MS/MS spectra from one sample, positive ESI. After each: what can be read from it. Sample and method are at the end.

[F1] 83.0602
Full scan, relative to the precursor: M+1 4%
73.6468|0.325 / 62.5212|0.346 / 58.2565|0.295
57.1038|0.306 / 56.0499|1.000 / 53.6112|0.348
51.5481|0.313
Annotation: Ion formula C4H7N2+; adduct and structure open. A better scan would help confirm this. Much of the strong signal is not assigned to this ion. Retention 2.4 min. CE 53.

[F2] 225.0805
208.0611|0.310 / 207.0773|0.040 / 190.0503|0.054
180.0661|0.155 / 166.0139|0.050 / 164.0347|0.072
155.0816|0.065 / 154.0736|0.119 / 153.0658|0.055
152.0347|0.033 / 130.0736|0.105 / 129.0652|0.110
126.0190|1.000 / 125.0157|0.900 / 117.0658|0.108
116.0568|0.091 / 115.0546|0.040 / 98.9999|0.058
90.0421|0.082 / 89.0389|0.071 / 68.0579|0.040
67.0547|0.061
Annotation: No confident match or formula. The spectrum may be mixed. Retention 2.4 min. CE 53.

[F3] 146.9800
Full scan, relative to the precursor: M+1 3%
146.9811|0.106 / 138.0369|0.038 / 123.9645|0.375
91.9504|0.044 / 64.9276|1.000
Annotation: Likely inorganic or metal-containing ion. Retention 2.4 min. CE 53.

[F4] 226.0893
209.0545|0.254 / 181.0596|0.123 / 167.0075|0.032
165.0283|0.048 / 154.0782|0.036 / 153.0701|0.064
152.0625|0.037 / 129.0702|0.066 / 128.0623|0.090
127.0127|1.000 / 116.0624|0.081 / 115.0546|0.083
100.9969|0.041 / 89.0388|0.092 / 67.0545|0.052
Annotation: No annotation. The spectrum may be mixed. Retention 2.4 min. CE 53.

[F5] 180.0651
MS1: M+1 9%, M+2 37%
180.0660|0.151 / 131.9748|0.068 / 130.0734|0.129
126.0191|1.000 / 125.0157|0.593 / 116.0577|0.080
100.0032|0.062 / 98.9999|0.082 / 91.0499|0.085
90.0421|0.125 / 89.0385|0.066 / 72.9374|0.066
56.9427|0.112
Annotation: Ion formula C11H12Cl+; adduct and structure open. What was isolated is the M+1 isotope of that ion. Retention 2.4 min. CE 53.

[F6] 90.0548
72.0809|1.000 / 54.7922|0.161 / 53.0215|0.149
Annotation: Ion formula C3H8NO2+; adduct and structure open. A better scan would help confirm this. Much of the strong signal is not assigned to this ion. Retention 2.4 min. CE 53.

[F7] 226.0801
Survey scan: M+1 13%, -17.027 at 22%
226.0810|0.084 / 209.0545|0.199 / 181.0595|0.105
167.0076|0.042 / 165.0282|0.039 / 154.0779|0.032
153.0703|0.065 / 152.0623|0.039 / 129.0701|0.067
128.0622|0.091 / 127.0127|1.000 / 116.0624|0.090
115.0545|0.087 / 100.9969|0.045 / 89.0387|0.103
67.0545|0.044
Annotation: Ion formula C12H15ClNO+; adduct and structure open. What was isolated is the M+2 isotope of that ion. Retention 2.4 min. CE 53.

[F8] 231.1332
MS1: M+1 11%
190.0175|0.061 / 159.1550|0.033 / 157.9885|0.033
126.0918|0.196 <C7H12NO+ loss of C3H7NO3> / 111.9458|0.040 / 111.0447|0.034
110.0605|0.132 <C6H8NO+ loss of C4H11NO3> / 109.0527|0.094 / 92.0496|0.068 <C6H6N+ loss of C4H13NO4>
84.0810|1.000 <C5H10N+ loss of C5H9NO4> / 80.0497|0.081 <C5H6N+ loss of C5H13NO4> / 65.0389|0.112 <C5H5+ loss of C5H14N2O4>
56.0499|0.093 <C3H6N+ loss of C7H13NO4>
Annotation: [M+H]+ of C10H18N2O4, probably N,N'-Diacetyl-lysine, CC(=O)NCCCCC(NC(C)=O)C(=O)O. Retention 2.4 min. CE 53.
Ranked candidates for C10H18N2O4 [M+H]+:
N,N'-Diacetyl-lysine, CC(=O)NCCCCC(NC(C)=O)C(=O)O: 75%
not listed: 25%

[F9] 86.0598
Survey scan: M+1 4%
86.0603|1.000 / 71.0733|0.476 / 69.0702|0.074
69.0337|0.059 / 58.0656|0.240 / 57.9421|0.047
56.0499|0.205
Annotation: C4H8NO+; most likely C4H7NO as [M+H]+. No structure assigned. Retention 2.4 min. CE 53.

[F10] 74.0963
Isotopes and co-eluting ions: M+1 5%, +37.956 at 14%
74.0967|1.000 <C4H12N+ (precursor)> / 60.8522|0.047 / 59.0734|0.121
58.0656|0.120 <C3H8N+ loss of CH4>
Annotation: Ion formula C4H12N+; adduct and structure open. Retention 2.4 min. CE 53.
Ranked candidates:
Tetramethylammonium, C[N+](C)(C)C as [M]+: 30%
N,N-Dimethylethylamine, CCN(C)C as [M+H]+: 9%
not listed: 61%

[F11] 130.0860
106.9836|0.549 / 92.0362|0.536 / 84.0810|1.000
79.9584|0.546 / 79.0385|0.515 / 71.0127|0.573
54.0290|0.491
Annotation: C6H12NO2+; most likely C6H11NO2 as [M+H]+. No structure assigned. The spectrum may be mixed. Retention 2.4 min. CE 53.

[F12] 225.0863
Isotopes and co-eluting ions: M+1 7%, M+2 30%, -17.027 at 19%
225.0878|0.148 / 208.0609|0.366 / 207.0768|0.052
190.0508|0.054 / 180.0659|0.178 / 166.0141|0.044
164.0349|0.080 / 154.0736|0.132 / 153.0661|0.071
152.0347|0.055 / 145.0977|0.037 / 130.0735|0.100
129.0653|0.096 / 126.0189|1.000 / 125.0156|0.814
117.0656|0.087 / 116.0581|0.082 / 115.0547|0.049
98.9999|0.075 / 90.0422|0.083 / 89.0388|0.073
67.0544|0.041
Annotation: Ion formula C12H15ClNO+; adduct and structure open. What was isolated is the M+1 isotope of that ion. Retention 2.5 min. CE 53.

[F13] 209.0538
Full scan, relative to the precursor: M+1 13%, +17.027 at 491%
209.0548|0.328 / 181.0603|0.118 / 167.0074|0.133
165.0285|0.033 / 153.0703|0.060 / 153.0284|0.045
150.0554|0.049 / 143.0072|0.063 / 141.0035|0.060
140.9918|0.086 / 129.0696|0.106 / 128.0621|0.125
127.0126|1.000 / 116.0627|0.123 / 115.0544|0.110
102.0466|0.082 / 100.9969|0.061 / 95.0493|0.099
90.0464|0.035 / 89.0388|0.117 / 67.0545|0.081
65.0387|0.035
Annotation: Ion formula C12H12ClO+; adduct and structure open. What was isolated is the M+2 isotope of that ion. Retention 2.5 min. CE 53.

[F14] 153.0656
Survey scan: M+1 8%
153.0679|0.222 <C7H9N2O2+ (precursor)> / 94.9429|0.214 / 92.0498|1.000 <C6H6N+ loss of CH3NO2>
80.0497|0.256 <C5H6N+ loss of C2H3NO2> / 53.0389|0.189 <C4H5+ loss of C3H4N2O2>
Annotation: [M+H]+ of C7H8N2O2; best candidate, uncertain: N1-Methyl-4-pyridone-3-carboxamide, Cn1ccc(=O)c(C(N)=O)c1. Retention 2.5 min. CE 53.
Ranked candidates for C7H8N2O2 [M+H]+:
N1-Methyl-4-pyridone-3-carboxamide, Cn1ccc(=O)c(C(N)=O)c1: 64%
3,4-Diaminobenzoic acid, Nc1ccc(C(=O)O)cc1N: 7%
4-Hydrazinobenzoic acid, NNc1ccc(C(=O)O)cc1: 5%
not listed: 24%

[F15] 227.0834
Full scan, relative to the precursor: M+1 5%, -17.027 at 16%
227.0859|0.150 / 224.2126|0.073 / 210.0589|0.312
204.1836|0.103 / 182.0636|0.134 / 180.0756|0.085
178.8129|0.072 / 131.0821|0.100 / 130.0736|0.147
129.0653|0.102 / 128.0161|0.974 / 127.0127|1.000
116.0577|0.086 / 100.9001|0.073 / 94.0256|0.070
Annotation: Reads as iron adduct ion (FeC9H19N2O+). A better scan would help confirm this. Retention 2.5 min. CE 53.

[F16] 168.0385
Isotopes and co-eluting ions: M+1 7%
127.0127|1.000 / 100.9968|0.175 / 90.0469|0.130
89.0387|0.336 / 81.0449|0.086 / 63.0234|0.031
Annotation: Ion formula C9H9ClN+; adduct and structure open. What was isolated is the M+2 isotope of that ion. Retention 2.5 min. CE 53.

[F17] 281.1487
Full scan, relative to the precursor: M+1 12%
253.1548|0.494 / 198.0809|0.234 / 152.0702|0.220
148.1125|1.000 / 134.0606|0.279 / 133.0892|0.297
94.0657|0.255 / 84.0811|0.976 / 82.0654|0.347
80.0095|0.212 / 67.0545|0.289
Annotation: Candidate ion formulas, none certain: C14H21N2O4+ 0.87. The first would be C14H20N2O4 as [M+H]+. If C14H21N2O4+: peaks explained: 253.1548 C13H21N2O3+, 152.0702 C8H10NO2+, 148.1125 C10H14N+, 134.0606 C8H8NO+, 94.0657 C6H8N+, 84.0811 C5H10N+, 82.0654 C5H8N+, 67.0545 C5H7+. Neutral losses: CO to 253.1548. Retention 2.5 min. CE 53.

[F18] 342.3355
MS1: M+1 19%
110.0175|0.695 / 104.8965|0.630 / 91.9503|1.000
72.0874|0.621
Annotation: Ion formula C21H44NO2+; adduct and structure open. A better scan would help confirm this. Much of the strong signal is not assigned to this ion. Retention 2.5 min. CE 53.

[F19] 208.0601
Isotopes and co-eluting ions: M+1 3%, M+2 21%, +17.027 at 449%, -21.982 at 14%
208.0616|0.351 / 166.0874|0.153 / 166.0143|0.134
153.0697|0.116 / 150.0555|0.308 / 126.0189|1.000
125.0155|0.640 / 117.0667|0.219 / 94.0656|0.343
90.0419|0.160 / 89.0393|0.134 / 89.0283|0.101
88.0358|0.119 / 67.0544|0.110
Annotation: Ion formula C12H12ClO+; adduct and structure open. What was isolated is the M+1 isotope of that ion. Retention 2.6 min. CE 53.

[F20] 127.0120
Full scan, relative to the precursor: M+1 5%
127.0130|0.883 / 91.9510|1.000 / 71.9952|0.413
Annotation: Best ion formula, uncertain: C7H6Cl+. What was isolated is the M+2 isotope of that ion. Retention 2.6 min. CE 53.

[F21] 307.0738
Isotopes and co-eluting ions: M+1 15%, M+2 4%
295.2458|0.260 / 219.0601|0.382 <C11H11N2OS+ loss of C3H4O3> / 178.0324|0.977 <C9H8NOS+ loss of C5H7NO3>
160.0224|0.309 <C9H6NS+ loss of C5H9NO4> / 151.0223|0.221 <C8H7OS+ loss of C6H8N2O3> / 148.0217|1.000 <C8H6NS+ loss of C6H9NO4>
146.0608|0.278 <C9H8NO+ loss of C5H7NO3S> / 121.0111|0.472 <C7H5S+ loss of C7H10N2O4> / 116.0499|0.290 <C8H6N+ loss of C6H9NO4S>
103.0970|0.243 / 89.0387|0.340 <C7H5+>
Annotation: Best ion formula, uncertain: C14H15N2O4S+. A better scan would help confirm this. Retention 2.6 min. CE 53.

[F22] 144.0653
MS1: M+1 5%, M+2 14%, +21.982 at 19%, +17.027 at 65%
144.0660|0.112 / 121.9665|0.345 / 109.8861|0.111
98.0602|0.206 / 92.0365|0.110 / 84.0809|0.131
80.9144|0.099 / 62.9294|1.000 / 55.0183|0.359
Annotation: Best ion formula, uncertain: C6H10NO3+. Much of the strong signal is not assigned to this ion. Retention 2.6 min. CE 53.

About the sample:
Organism: Rattus norvegicus
MS platform: Thermo Q Exactive Orbitrap
Preparation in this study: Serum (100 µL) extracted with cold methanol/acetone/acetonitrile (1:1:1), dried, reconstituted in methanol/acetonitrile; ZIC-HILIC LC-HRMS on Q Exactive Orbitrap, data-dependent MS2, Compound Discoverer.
Dose: 15 mg/kg/day
Health: control (group housed)
Material: serum
Time: 3 weeks treatment
Treatment: fluoxetine
Dataset: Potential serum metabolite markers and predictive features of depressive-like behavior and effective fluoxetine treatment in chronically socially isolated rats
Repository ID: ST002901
